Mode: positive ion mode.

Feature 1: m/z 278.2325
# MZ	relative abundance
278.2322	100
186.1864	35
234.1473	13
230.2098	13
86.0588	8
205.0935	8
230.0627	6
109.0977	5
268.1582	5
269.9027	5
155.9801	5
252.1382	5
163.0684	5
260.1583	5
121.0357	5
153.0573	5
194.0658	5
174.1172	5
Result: Composition C14H32NO4+; not identified further. This scan alone may not settle the call. Elutes at 2.6 min.

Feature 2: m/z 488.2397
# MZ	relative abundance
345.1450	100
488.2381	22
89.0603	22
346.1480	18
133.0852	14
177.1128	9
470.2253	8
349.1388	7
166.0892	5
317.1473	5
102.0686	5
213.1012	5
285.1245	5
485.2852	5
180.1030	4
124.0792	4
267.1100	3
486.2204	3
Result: Best ion formula, uncertain: C25H34N3O7+. This scan alone may not settle the call. Elutes at 2.6 min.

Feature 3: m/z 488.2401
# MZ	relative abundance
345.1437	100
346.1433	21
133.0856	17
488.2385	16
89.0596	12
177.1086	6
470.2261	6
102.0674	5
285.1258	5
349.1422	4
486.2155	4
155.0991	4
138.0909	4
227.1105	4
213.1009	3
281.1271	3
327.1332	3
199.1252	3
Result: Low-mass fragments fit 133.0856 C6H13O3+, 89.0596 C4H9O2+. Commonly read as 133.0856 (polyethylene glycol unit), though other structures fit. Elutes at 2.6 min.

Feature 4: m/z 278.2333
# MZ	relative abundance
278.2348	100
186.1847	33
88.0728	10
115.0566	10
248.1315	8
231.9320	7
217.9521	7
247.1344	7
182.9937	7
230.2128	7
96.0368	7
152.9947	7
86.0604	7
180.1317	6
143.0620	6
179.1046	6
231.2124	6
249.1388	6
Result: Unknown. Elutes at 2.6 min.

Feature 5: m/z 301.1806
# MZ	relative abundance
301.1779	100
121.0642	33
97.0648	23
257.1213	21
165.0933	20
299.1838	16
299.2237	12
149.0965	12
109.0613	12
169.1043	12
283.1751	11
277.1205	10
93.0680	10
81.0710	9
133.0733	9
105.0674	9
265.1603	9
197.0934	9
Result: Low-mass fragments fit 121.0642 C8H9O+, 97.0648 C6H9O+. Elutes at 2.7 min.

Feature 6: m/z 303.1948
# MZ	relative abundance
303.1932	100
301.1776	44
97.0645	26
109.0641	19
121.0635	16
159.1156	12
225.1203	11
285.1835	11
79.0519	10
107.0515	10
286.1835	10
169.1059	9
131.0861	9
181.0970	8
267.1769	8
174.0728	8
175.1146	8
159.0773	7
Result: Losses from the precursor: H2O to 285.1835. Low-mass fragments fit 159.1156 C12H15+, 97.0645 C6H9O+. Elutes at 2.7 min.

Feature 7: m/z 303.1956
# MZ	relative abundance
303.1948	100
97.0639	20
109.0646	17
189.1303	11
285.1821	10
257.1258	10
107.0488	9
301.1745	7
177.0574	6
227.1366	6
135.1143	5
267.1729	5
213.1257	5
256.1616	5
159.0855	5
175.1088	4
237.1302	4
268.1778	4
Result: Losses from the precursor: 2 H2O to 267.1729. Low-mass fragments fit 109.0646 C7H9O+, 107.0488 C7H7O+. Elutes at 2.7 min.

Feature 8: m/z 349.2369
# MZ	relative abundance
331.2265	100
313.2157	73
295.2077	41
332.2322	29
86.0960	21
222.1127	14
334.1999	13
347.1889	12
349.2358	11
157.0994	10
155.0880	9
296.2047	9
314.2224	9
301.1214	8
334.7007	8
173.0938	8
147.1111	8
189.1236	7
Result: Losses from the precursor: H2O to 331.2265, 2 H2O to 313.2157. Low-mass fragments fit 86.0960 C5H12N+. Commonly read as 86.0960 (leucine or isoleucine immonium), though other structures fit. Elutes at 2.7 min.

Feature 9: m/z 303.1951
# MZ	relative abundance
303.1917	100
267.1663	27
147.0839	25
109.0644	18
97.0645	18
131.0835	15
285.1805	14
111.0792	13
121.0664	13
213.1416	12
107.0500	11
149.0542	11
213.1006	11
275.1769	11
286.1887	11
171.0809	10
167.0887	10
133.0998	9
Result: Low-mass fragments fit 109.0644 C7H9O+, 97.0645 C6H9O+. Elutes at 2.7 min.

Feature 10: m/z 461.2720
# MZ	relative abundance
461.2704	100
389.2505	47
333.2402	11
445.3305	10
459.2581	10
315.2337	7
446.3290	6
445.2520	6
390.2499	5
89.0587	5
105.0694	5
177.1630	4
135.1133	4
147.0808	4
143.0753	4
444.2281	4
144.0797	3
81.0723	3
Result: Low-mass fragments fit 144.0797 C10H10N+, 105.0694 C8H9+, 89.0587 C4H9O2+. Elutes at 2.7 min.

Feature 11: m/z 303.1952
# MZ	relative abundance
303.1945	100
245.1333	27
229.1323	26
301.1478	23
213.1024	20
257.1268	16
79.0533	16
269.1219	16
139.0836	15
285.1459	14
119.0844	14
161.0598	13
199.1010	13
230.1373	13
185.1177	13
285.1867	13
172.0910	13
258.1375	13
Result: Best ion formula, uncertain: C19H27O3+. Some main peaks are unassigned, so the spectrum may be mixed. Elutes at 2.7 min.

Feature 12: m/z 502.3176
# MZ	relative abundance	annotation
502.3150	100	C29H44NO6+ (precursor)
456.3107	83	C28H42NO4+
457.3127	21
119.0846	5	C9H11+
499.2674	3
340.2335	3
137.0955	3
499.3138	3
458.3174	2
133.0904	2
173.1358	2
375.1516	2
131.0893	2
189.1662	2
107.0838	2
248.1010	2
Result: Best ion formula, uncertain: C29H44NO6+. This scan alone may not settle the call. Confidence 0.68. Elutes at 2.7 min.

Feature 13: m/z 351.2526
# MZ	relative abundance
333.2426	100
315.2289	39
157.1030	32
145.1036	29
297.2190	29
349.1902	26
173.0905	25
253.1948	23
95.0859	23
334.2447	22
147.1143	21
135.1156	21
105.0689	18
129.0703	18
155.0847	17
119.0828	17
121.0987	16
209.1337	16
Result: Losses from the precursor: 3 H2O to 297.2190. Low-mass fragments fit 135.1156 C10H15+, 105.0689 C8H9+. Elutes at 2.8 min.

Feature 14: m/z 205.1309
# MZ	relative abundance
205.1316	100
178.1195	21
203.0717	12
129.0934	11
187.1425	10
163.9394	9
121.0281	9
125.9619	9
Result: Best ion formula, uncertain: C10H18N2NaO+. This scan alone may not settle the call. Elutes at 2.8 min.

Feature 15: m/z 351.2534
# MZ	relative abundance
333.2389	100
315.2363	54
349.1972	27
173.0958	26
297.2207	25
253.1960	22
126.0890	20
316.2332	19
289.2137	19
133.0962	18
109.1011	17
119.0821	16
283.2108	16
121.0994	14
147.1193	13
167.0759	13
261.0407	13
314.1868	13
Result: Composition C21H35O4+; not identified further. Elutes at 2.8 min.

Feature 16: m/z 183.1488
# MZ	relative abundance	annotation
156.1378	100	C9H18NO+
183.1462	29
85.0692	13
109.1048	13
143.9906	11
159.9682	11
157.1401	10
97.9683	9
178.1235	8
113.9640	8
131.9718	8
93.0669	7
177.9776	7
115.9772	7
121.0956	7
164.1265	7
165.1269	6
108.0881	6
Result: Likely formula C10H18N2O ([M+H]+, ion C10H19N2O+). This scan alone may not settle the call. Confidence 0.86. Elutes at 2.8 min.

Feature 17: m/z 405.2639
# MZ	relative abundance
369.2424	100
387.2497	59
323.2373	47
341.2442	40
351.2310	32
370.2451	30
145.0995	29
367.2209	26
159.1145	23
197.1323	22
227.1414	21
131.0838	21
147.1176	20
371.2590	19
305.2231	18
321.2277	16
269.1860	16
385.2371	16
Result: Likely formula C24H36O5 ([M+H]+, ion C24H37O5+). Elutes at 2.8 min.

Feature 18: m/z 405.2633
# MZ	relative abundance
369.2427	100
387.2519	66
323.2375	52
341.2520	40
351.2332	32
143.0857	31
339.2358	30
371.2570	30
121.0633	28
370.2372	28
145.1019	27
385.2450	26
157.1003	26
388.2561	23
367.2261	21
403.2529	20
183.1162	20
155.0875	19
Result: Composition C24H37O5+; not identified further. Elutes at 2.9 min.

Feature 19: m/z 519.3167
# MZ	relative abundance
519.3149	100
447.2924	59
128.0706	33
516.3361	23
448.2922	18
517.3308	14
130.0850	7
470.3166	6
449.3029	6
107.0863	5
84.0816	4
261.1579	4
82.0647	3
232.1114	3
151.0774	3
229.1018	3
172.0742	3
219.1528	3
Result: Low-mass fragments fit 128.0706 C6H10NO2+, 82.0647 C5H8N+. Elutes at 2.9 min.

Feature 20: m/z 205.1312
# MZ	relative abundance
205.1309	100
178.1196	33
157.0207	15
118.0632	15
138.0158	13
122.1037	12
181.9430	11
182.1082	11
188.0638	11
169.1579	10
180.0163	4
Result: Composition C10H18N2NaO+; not identified further. This scan alone may not settle the call. Elutes at 2.9 min.

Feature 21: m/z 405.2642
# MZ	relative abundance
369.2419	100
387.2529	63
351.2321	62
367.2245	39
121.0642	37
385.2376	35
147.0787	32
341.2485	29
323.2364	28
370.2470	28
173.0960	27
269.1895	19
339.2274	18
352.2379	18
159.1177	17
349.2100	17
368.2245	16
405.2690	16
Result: Composition C24H37O5+; not identified further. Elutes at 2.9 min.

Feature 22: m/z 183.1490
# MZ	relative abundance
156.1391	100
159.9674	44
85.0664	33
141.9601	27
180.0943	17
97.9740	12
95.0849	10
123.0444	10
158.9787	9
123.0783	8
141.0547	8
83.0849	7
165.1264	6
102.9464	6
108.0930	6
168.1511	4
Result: Low-mass fragments fit 95.0849 C7H11+, 83.0849 C6H11+. Elutes at 2.9 min.

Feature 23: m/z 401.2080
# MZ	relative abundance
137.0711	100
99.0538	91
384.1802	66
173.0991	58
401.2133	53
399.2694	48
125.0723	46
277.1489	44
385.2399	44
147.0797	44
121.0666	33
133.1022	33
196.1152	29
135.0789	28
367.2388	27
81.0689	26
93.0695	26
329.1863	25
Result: Losses from the precursor: NH3 to 384.1802. Low-mass fragments fit 137.0711 C7H9N2O+, 93.0695 C7H9+, 81.0689 C6H9+. Elutes at 2.9 min.

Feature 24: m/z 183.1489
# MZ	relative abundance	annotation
156.1375	100	C9H18NO+
159.9691	39
118.9440	14
141.9642	12
172.0472	10
159.1297	9
98.0676	9
109.0988	9
134.9679	8
183.1519	8
155.9783	7
177.9776	7
157.1411	7
157.0502	6
161.0629	6
113.9624	5
117.9792	5
115.9782	5
Result: Likely formula C10H18N2O ([M+H]+, ion C10H19N2O+). This scan alone may not settle the call. Confidence 0.90. Elutes at 2.9 min.

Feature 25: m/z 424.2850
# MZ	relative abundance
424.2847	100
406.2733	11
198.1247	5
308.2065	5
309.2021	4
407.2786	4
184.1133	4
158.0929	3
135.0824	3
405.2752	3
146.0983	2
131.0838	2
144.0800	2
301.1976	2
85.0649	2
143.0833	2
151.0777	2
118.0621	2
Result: Best ion formula, uncertain: C27H38NO3+. This scan alone may not settle the call. Elutes at 2.9 min.

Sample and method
Organism or sample type: Homo sapiens
MS platform: maXis
Run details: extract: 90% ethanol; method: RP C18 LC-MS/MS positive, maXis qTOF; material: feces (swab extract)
Study: AMG 500 antibiotics 09222016
Accession: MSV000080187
